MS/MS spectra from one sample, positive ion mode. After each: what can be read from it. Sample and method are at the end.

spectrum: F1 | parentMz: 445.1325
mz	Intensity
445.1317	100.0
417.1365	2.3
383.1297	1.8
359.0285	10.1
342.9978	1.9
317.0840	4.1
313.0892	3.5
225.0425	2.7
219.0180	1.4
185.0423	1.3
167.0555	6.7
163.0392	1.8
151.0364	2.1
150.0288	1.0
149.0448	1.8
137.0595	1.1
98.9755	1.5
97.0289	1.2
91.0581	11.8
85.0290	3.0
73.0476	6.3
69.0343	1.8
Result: Fragments with one fitting formula: 149.0448 C5H9O5+, 97.0289 C5H5O2+, 85.0290 C4H5O2+. CE 27.5.

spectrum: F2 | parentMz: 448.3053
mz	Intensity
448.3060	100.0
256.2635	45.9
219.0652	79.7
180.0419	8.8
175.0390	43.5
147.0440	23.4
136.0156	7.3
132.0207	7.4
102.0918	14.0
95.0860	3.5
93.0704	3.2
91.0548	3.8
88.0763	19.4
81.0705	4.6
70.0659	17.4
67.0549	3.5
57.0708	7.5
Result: Best ion formula, uncertain: C26H42NO5+. CE 27.5.

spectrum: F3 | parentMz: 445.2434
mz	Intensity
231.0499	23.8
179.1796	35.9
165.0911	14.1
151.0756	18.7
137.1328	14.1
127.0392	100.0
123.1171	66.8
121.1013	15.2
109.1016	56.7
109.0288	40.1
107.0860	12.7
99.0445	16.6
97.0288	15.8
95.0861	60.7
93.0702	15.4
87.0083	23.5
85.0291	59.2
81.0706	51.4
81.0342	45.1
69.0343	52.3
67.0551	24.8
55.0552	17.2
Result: C22H37O9+; most likely C22H36O9 as [M+H]+. No structure assigned. CE 27.5.

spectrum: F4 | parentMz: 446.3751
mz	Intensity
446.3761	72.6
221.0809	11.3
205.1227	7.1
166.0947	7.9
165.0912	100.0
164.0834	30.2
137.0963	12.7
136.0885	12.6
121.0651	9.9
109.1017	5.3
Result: Ranked ion formulas (unconfirmed): C27H48N3O2+, score 0.49. Fragments with one fitting formula: 137.0963 C9H13O+, 121.0651 C8H9O+, 109.1017 C8H13+. CE 27.5.

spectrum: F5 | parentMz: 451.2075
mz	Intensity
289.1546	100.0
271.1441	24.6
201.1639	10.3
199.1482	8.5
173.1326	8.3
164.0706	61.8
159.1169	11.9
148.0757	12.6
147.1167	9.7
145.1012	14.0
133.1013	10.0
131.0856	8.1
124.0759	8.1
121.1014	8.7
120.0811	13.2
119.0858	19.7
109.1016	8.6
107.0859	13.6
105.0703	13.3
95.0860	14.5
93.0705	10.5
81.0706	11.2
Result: Ranked ion formulas (unconfirmed): C22H31N2O8+, score 0.55. Top candidate: [M+H]+ of C22H30N2O8. Losses from the precursor: C6H10O5 to 289.1546, C6H12O6 to 271.1441. Fragments with one fitting formula: 145.1012 C11H13+, 119.0858 C9H11+, 107.0859 C8H11+, 105.0703 C8H9+, 95.0860 C7H11+. CE 27.5.

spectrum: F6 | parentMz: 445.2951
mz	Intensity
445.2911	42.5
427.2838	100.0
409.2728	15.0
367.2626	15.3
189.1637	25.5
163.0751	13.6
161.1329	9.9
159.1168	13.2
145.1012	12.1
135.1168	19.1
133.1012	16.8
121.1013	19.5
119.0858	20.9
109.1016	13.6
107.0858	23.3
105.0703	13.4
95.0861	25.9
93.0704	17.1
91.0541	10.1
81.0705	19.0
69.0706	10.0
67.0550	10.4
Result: C27H41O5+; most likely C27H40O5 as [M+H]+. No structure assigned. CE 27.5.

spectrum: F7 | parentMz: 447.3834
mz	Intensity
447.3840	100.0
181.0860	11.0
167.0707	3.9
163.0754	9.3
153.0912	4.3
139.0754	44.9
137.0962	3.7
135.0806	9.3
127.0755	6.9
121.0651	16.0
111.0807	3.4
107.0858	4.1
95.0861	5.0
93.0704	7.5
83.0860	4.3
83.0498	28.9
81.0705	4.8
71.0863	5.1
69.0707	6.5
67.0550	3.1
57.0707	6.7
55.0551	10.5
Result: C29H51O3+; most likely C29H50O3 as [M+H]+. No structure assigned. CE 27.5.
Chance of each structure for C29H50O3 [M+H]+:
  CC1=C(C)C(=O)C2(CCC(C)CCCC(C)CCCC(C)CCCC(C)C)OC2(C)C1=O, p=11%
  Tocopherylquinone, CC1=C(C)C(=O)C(CCC(C)(O)CCCC(C)CCCC(C)CCCC(C)C)=C(C)C1=O, p=8%
  CC1=C(C)C2=C(CCC(C)(CCCC(C)CCCC(C)CCCC(C)C)O2)C(C)(O)C1=O, p=5%
  something else, p=76%

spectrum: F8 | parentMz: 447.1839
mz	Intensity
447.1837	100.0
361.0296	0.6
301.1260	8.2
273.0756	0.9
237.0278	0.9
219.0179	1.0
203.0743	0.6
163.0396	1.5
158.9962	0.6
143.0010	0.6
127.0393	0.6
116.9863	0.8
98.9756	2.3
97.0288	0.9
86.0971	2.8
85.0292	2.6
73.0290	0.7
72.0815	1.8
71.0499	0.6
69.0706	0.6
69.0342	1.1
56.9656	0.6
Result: Losses from the precursor: C6H10O4 to 301.1260. Fragments with one fitting formula: 127.0393 C6H7O3+, 97.0288 C5H5O2+, 86.0971 C5H12N+, 73.0290 C3H5O2+. Possible markers: 86.0971 (leucine or isoleucine immonium). CE 27.5.

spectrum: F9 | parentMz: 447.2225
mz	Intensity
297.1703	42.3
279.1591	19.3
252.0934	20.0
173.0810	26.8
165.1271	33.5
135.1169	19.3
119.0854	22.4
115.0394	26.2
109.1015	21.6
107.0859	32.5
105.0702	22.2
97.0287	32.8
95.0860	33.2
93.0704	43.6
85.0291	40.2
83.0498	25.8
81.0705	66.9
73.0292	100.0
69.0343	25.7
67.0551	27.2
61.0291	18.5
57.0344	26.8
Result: Fragments with one fitting formula: 173.0810 C8H13O4+, 107.0859 C8H11+, 97.0287 C5H5O2+, 95.0860 C7H11+, 93.0704 C7H9+. CE 27.5.

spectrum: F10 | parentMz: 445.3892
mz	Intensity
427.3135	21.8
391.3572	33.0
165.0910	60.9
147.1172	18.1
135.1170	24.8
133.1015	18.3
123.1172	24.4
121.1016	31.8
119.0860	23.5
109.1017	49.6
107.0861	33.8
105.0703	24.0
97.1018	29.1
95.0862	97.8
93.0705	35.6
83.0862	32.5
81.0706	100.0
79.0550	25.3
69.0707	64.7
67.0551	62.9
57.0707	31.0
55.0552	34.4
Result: Losses from the precursor: 3 H2O to 391.3572. Fragments with one fitting formula: 109.1017 C8H13+, 107.0861 C8H11+, 95.0862 C7H11+, 93.0705 C7H9+, 83.0862 C6H11+. CE 27.5.

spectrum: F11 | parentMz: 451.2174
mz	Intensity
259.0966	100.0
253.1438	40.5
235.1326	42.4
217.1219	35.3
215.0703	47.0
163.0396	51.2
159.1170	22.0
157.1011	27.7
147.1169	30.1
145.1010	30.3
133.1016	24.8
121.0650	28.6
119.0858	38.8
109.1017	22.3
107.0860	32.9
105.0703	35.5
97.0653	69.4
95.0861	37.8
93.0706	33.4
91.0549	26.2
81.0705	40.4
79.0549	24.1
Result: Fragments with one fitting formula: 119.0858 C9H11+, 105.0703 C8H9+, 97.0653 C6H9O+, 95.0861 C7H11+, 81.0705 C6H9+. CE 27.5.

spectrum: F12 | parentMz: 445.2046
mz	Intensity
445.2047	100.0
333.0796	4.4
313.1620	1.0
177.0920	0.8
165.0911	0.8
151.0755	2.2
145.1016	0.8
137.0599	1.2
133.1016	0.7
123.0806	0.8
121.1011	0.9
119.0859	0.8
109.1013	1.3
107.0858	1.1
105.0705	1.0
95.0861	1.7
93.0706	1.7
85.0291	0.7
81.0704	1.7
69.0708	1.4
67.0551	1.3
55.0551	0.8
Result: Losses from the precursor: C5H8O4 to 313.1620. Fragments with one fitting formula: 137.0599 C8H9O2+, 109.1013 C8H13+, 107.0858 C8H11+, 95.0861 C7H11+, 81.0704 C6H9+. CE 27.5.

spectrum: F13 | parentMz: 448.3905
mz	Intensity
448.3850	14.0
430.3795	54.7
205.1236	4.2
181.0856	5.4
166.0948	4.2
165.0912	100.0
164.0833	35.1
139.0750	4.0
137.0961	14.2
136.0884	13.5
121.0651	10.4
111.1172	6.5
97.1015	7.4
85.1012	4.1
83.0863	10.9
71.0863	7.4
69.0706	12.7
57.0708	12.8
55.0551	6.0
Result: Ranked ion formulas (unconfirmed): C27H50N3O2+, score 0.79. Top candidate: [M+H]+ of C27H49N3O2. Fragments with one fitting formula: 137.0961 C9H13O+, 121.0651 C8H9O+, 111.1172 C8H15+, 97.1015 C7H13+. CE 27.5.

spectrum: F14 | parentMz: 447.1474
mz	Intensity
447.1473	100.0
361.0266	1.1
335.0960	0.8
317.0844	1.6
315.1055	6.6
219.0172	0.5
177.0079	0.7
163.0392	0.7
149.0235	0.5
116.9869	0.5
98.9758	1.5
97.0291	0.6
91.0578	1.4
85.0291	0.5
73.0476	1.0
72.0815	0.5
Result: Best ion formula, uncertain: C17H28NaO12+. CE 27.5.

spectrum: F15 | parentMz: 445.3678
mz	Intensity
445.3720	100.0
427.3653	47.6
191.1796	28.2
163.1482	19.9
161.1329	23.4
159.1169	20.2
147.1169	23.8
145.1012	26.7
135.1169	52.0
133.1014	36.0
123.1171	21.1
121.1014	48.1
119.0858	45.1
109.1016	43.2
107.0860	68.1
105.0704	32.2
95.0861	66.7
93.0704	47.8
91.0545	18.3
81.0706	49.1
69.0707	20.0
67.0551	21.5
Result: Ranked ion formulas (unconfirmed): C29H49O3+, score 0.79. Fragments with one fitting formula: 135.1169 C10H15+, 121.1014 C9H13+, 107.0860 C8H11+, 95.0861 C7H11+, 93.0704 C7H9+. CE 27.5.

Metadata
Study organism: Ilex latifolia
Acquired on: Q Exactive
Study: Reference metabolome of Ilex latifolia, several tissues, redundant spectra removed
